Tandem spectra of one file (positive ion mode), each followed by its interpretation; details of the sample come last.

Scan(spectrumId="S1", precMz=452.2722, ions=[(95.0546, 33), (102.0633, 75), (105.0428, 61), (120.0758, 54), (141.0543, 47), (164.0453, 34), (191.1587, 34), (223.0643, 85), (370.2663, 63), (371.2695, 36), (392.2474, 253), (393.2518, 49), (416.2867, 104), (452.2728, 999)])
Small ions: 141.0543 C7H9O3+. No confident formula. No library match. It comes off at 3.2 min.

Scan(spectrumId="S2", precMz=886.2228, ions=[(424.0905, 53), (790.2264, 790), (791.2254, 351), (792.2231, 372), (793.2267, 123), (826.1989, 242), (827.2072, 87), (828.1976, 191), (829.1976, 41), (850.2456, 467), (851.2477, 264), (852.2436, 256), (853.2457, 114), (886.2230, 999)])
Neutral losses: HCl to 850.2456, C2H4O2 to 826.1989. No confident formula. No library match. It comes off at 2.1 min.

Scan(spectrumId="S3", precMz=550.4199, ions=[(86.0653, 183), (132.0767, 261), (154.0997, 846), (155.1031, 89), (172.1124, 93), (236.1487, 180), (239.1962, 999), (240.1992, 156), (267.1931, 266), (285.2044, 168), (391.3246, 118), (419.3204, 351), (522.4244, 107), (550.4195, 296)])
Neutral losses: CO to 522.4244. Small ions: 172.1124 C12H14N+. No confident formula. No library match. It comes off at 3.4 min.

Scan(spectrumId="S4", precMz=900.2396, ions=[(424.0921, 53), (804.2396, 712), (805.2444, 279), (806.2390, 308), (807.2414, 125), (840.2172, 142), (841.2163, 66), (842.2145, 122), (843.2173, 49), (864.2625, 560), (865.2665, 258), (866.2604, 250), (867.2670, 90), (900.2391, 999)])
Neutral losses: HCl to 864.2625, C2H4O2 to 840.2172. No confident formula. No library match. It comes off at 2.6 min.

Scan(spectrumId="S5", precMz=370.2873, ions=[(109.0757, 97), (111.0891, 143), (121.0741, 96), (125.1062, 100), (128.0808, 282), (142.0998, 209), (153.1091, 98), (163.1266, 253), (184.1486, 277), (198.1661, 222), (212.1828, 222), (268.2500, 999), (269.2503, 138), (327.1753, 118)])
Small ions: 109.0757 C6H9N2+. No confident formula. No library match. It comes off at 1.2 min.

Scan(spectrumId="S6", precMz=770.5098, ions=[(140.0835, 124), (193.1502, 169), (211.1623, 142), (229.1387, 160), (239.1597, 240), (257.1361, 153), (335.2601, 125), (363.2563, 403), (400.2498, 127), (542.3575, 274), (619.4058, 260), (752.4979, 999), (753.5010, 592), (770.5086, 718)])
Neutral losses: H2O to 752.4979. No confident formula. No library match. It comes off at 1.2 min.

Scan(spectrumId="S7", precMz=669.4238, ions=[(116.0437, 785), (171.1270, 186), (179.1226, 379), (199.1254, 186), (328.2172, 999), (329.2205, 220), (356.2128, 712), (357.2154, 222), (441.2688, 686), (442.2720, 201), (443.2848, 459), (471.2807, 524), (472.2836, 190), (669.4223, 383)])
No confident formula. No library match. It comes off at 2.7 min.

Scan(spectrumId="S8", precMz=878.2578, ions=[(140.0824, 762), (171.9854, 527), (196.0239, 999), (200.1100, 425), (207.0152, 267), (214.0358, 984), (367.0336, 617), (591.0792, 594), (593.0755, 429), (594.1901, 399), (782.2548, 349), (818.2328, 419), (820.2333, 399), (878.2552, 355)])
Neutral losses: C2H4O2 to 818.2328. No confident formula. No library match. It comes off at 2.5 min.

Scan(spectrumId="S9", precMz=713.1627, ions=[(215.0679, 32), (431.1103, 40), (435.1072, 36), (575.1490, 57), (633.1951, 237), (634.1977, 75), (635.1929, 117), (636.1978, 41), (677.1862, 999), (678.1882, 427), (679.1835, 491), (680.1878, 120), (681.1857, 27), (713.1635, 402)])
Neutral losses: HCl to 677.1862, HPO3 to 633.1951. No confident formula. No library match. It comes off at 1.5 min.

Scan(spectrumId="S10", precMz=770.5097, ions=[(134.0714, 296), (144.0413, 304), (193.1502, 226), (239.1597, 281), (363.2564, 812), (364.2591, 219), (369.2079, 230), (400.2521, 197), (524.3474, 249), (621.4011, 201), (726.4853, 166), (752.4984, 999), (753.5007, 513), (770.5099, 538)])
Neutral losses: H2O to 752.4984. Small ions: 134.0714 C7H8N3+. No confident formula. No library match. It comes off at 2.7 min.

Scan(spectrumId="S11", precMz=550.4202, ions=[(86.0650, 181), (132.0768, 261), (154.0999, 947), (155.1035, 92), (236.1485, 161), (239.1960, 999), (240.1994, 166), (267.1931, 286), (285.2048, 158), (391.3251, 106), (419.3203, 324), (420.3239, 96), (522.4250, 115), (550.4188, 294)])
Neutral losses: CO to 522.4250. No confident formula. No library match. It comes off at 3.3 min.

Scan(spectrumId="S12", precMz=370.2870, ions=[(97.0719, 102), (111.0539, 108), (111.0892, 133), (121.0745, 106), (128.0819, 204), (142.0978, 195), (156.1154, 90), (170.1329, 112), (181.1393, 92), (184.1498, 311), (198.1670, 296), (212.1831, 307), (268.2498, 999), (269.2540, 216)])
Small ions: 142.0978 C6H12N3O+, 128.0819 C5H10N3O+. No confident formula. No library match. It comes off at 1.2 min.

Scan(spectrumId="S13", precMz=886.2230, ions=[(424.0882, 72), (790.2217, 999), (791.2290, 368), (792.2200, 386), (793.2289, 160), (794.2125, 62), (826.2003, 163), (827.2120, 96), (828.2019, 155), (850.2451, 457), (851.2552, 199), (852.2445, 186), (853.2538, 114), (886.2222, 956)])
Neutral losses: HCl to 850.2451, C2H4O2 to 826.2003. No confident formula. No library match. It comes off at 2.1 min.

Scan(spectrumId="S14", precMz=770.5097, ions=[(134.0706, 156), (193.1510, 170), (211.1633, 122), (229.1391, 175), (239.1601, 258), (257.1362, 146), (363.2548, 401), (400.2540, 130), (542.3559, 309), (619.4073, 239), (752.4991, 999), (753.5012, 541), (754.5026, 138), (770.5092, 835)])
Neutral losses: H2O to 752.4991. Small ions: 134.0706 C7H8N3+. No confident formula. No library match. It comes off at 1.2 min.

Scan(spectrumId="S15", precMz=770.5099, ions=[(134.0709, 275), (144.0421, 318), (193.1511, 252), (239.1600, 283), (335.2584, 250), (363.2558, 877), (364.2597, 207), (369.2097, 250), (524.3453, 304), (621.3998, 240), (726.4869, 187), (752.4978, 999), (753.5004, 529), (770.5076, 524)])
Neutral losses: H2O to 752.4978. Small ions: 134.0709 C7H8N3+. No confident formula. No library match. It comes off at 2.7 min.

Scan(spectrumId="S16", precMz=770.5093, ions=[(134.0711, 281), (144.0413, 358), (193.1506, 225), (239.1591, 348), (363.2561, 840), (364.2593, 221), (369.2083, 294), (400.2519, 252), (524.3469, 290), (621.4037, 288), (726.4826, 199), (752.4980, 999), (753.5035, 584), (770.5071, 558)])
Neutral losses: H2O to 752.4980. Small ions: 134.0711 C7H8N3+. No confident formula. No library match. It comes off at 2.7 min.

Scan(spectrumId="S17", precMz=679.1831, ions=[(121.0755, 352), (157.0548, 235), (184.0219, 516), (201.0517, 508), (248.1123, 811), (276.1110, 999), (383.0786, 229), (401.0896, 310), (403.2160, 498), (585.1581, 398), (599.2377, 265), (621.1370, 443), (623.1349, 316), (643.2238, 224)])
Small ions: 121.0755 C7H9N2+. No confident formula. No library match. It comes off at 1.2 min.

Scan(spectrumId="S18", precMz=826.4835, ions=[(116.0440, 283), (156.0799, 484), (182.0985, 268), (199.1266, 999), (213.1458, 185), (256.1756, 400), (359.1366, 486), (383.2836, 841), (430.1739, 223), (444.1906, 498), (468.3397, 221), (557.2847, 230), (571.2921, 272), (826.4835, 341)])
No confident formula. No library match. It comes off at 2.9 min.

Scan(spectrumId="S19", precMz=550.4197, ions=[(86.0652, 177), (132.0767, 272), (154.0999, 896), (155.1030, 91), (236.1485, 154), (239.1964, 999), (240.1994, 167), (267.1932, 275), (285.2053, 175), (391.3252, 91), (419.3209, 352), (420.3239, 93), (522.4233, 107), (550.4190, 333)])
Neutral losses: CO to 522.4233. No confident formula. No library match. It comes off at 3.4 min.

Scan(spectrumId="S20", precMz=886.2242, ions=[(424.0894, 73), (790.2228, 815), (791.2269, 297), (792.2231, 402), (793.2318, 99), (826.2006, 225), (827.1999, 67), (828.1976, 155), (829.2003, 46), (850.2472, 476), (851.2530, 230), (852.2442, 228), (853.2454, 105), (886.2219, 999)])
Neutral losses: HCl to 850.2472, C2H4O2 to 826.2006. No confident formula. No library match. It comes off at 2.0 min.

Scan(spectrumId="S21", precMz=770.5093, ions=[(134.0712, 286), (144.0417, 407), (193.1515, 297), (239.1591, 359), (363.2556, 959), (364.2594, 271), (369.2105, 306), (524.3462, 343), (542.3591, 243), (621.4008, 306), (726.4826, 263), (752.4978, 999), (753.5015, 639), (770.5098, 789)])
Neutral losses: H2O to 752.4978. Small ions: 134.0712 C7H8N3+. No confident formula. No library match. It comes off at 2.6 min.

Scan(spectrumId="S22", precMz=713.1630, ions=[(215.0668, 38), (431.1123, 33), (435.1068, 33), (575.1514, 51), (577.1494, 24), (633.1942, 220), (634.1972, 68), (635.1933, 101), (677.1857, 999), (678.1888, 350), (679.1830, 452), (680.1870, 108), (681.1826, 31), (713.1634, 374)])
Neutral losses: HCl to 677.1857, HPO3 to 633.1942. No confident formula. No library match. It comes off at 1.5 min.

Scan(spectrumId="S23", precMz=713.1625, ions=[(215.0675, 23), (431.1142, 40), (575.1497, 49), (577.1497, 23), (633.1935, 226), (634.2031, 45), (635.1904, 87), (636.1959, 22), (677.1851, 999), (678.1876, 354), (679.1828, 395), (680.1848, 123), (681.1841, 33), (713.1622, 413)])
Neutral losses: HCl to 677.1851, HPO3 to 633.1935. No confident formula. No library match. It comes off at 1.4 min.

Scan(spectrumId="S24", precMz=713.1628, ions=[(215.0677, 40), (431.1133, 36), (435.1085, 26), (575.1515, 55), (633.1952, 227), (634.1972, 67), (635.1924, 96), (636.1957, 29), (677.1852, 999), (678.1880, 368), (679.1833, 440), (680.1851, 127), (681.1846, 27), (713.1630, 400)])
Neutral losses: HCl to 677.1852, HPO3 to 633.1952. No confident formula. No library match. It comes off at 1.5 min.

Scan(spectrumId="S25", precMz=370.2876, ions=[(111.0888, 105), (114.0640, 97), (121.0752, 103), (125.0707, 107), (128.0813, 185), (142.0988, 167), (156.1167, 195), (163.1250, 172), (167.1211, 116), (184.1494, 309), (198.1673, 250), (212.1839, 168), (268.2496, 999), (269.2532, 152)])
Small ions: 128.0813 C5H10N3O+, 125.0707 C6H9N2O+. No confident formula. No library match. It comes off at 1.1 min.

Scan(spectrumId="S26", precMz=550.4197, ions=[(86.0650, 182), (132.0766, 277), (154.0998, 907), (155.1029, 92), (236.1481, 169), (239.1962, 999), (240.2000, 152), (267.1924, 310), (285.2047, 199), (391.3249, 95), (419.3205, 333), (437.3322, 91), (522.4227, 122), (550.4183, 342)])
Neutral losses: CO to 522.4227. No confident formula. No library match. It comes off at 3.3 min.

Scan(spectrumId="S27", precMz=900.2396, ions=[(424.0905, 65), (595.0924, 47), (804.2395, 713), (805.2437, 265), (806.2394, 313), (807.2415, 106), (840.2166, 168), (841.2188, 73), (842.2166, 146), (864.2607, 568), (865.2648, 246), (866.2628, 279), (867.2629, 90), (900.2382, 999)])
Neutral losses: HCl to 864.2607, C2H4O2 to 840.2166. No confident formula. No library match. It comes off at 2.6 min.

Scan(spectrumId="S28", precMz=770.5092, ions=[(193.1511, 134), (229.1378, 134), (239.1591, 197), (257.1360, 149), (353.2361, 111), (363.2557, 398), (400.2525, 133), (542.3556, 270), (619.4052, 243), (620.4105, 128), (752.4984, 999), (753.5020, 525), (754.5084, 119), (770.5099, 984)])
Neutral losses: H2O to 752.4984. No confident formula. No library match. It comes off at 1.2 min.

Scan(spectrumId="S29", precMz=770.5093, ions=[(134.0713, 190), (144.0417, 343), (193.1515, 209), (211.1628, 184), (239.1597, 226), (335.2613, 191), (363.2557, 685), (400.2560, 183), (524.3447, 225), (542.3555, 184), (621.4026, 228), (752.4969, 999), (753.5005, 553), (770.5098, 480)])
Neutral losses: H2O to 752.4969. Small ions: 134.0713 C7H8N3+. No confident formula. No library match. It comes off at 2.8 min.

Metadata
Sample origin: Moorena bouillonii
MS platform: impact HD
Study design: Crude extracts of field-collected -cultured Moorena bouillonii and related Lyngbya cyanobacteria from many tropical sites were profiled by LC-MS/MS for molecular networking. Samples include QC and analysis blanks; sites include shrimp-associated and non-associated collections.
Run details: latitude and longitude as deposited: 14.33 S, 170.80 W; material: cyanobacterial biomass; shrimp association: shrimp; extract: dichloromethane-methanol (2:1); setting: American Samoa
Project: Moorena bouillonii extracts
